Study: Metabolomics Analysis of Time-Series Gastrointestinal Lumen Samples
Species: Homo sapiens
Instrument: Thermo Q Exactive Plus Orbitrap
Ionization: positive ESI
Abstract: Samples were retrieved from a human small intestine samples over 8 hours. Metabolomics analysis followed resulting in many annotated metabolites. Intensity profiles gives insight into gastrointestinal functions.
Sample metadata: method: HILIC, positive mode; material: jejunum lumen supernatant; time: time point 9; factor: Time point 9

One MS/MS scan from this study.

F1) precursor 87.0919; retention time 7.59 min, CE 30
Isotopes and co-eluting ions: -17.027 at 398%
70.0653 : 100 "C4H8N+ loss of NH3", 87.0919 : 19 "C4H11N2+ precursor", 60.0265 : 5, 63.7567 : 5, 50.1320 : 5, 74.1219 : 4, 57.4104 : 4
Best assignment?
The ion is C4H11N2+. Estimated probability 0.97.
